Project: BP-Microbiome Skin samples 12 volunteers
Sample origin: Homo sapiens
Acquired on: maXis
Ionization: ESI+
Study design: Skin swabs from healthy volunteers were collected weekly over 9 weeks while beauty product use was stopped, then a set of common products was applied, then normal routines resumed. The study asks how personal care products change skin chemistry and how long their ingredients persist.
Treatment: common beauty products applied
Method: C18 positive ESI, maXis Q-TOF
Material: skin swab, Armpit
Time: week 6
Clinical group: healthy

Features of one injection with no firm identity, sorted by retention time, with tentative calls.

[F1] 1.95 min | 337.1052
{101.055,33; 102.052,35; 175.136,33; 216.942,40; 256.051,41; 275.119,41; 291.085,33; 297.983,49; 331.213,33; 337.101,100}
Best ion formula, uncertain: C18H18NaO5+. This ion alone may not settle the call. Much of the strong signal is not assigned to this ion.

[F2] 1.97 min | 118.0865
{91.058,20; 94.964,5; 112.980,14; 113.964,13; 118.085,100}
Composition C5H12NO2+; not identified further.

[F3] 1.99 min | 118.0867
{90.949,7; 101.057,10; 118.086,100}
Composition C5H12NO2+; not identified further. This scan alone may not settle the call.

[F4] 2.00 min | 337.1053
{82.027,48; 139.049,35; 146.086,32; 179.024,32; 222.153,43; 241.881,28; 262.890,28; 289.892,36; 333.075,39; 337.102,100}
Best ion formula, uncertain: C18H18NaO5+. This ion alone may not settle the call. Much of the strong signal is not assigned to this ion.

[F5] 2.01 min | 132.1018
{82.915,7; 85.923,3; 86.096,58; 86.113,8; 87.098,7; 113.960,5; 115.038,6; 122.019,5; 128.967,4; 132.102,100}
Likely formula C6H13NO2 ([M+H]+, ion C6H14NO2+). Class: Carboxylic acids and derivatives. This scan alone may not settle the call.
Fragment ions: 132.102 precursor | 86.096 C5H12N+ loss of CH2O2
Structure candidates for C6H13NO2 [M+H]+, most likely first: 0.21 Leucine, CC(C)CC(N)C(=O)O | 0.04 Isoleucine, CCC(C)C(N)C(=O)O | 0.75 none of these

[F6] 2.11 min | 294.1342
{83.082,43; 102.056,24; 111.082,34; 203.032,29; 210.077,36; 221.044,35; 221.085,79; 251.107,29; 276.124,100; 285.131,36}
Best ion formula, uncertain: C15H20NO5+. This scan alone may not settle the call. Much of the strong signal is not assigned to this ion.

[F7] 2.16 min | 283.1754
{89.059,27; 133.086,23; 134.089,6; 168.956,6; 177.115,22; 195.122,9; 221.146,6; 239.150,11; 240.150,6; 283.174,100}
Tentatively Hexaethylene glycol, OCCOCCOCCOCCOCCOCCO or a related isomer (C12H26O7, [M+H]+).

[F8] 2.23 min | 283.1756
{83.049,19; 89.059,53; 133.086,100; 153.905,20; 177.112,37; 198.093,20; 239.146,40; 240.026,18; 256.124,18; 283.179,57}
Low-mass fragments fit 89.059 C4H9O2+. Possible markers: 89.059 (polyethylene glycol unit).

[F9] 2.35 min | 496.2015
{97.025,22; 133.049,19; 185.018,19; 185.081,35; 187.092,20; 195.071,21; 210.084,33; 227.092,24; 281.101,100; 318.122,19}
Best ion formula, uncertain: C20H34NO13+. This scan alone may not settle the call.

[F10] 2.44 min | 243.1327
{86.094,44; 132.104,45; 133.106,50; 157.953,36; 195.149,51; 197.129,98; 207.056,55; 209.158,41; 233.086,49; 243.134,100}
Composition C11H19N2O4+; not identified further. This scan alone may not settle the call. Much of the strong signal is not assigned to this ion.

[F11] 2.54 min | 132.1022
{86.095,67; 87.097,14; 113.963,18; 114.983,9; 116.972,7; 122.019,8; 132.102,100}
Likely formula C6H13NO2 ([M+H]+, ion C6H14NO2+). This scan alone may not settle the call.
Fragment ions: 132.102 precursor | 86.095 C5H12N+ loss of CH2O2
Structure candidates for C6H13NO2 [M+H]+, most likely first: 0.23 Isoleucine, CCC(C)C(N)C(=O)O | 0.04 Leucine, CC(C)CC(N)C(=O)O | 0.73 none of these

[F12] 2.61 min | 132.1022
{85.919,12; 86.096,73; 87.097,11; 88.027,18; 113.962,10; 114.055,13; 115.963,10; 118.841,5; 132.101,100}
Composition C6H14NO2+; not identified further. This scan alone may not settle the call.

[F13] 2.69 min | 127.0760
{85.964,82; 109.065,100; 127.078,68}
Likely formula C7H10O2 ([M+H]+, ion C7H11O2+). This scan alone may not settle the call.
Fragment ions: 109.065 C7H9O+ loss of H2O
Structure candidates for C7H10O2 [M+H]+, most likely first: 0.07 1-(2-methylcyclopropyl)propane-1,2-dione, CC(=O)C(=O)C1CC1C | 0.06 4-methyl-2-oxabicyclo[2.2.1]heptan-6-one, CC12COC(C1)C(=O)C2 | 0.05 3-ethenylpentane-2,4-dione, C=CC(C(C)=O)C(C)=O | 0.82 none of these

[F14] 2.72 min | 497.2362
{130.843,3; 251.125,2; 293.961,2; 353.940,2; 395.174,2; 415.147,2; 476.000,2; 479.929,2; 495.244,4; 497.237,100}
Best ion formula, uncertain: C20H42KO11+. This ion alone may not settle the call.

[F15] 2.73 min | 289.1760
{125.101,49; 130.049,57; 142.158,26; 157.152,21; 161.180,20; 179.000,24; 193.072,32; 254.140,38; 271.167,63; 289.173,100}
Likely formula C13H24N2O5 ([M+H]+, ion C13H25N2O5+).
